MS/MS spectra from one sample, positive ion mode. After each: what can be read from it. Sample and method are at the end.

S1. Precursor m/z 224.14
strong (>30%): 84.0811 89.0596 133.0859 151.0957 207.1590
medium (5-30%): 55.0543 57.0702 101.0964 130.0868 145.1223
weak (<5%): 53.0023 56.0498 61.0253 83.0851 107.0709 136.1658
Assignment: By mass alone: 145.1223 C8H17O2+, 101.0964 C6H13O+, 89.0596 C4H9O2+, 84.0811 C5H10N+, 57.0702 C4H9+, 55.0543 C4H7+. No formula scored well. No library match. RT = 16.7 min

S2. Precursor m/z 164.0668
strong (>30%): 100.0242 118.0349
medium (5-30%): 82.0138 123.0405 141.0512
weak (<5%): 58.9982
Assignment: Likely magnesium adduct ion: MgC6H10N3O+. Confidence 0.56. RT = 16.7 min

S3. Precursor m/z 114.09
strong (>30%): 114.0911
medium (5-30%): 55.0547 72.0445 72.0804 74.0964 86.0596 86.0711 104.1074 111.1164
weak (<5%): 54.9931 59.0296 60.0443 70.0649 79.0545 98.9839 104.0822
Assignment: By mass alone: 86.0711 C3H8N3+, 86.0596 C4H8NO+, 74.0964 C4H12N+, 72.0804 C4H10N+, 72.0445 C3H6NO+, 70.0649 C4H8N+, 60.0443 C2H6NO+, 55.0547 C4H7+. No formula scored well. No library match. RT = 16.8 min

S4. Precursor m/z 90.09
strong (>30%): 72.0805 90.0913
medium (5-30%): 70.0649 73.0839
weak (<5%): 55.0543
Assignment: By mass alone: 72.0805 C4H10N+. No formula scored well. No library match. RT = 16.8 min

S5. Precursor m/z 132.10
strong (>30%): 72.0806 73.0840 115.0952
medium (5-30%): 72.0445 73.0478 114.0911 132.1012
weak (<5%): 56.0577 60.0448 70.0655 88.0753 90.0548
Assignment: By mass alone: 114.0911 C6H12NO+, 72.0806 C4H10N+, 72.0445 C3H6NO+. No formula scored well. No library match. RT = 16.8 min

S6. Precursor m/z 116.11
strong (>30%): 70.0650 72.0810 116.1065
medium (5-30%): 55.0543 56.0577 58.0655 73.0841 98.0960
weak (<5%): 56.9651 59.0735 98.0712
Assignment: No formula scored well. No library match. RT = 16.8 min

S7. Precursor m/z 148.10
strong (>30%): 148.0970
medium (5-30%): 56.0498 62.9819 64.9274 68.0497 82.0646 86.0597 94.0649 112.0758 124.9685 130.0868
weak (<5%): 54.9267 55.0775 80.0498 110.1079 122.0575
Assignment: By mass alone: 94.0649 C6H8N+, 80.0498 C5H6N+. No formula scored well. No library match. RT = 16.8 min

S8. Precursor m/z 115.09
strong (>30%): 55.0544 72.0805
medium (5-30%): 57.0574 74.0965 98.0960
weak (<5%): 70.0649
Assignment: No formula scored well. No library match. RT = 16.8 min

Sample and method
Sample origin: Homo sapiens
Mass spectrometer: Q Exactive
Preparation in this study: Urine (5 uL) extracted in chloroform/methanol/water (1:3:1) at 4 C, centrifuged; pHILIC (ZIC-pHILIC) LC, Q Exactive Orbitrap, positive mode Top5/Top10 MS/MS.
Smoking: NonSmoker
Method: pHILIC, Q Exactive, positive mode MS/MS
Extract: chloroform/methanol/water (1:3:1)
Material: urine
Clinical group: resistant hypertension patients
Dataset: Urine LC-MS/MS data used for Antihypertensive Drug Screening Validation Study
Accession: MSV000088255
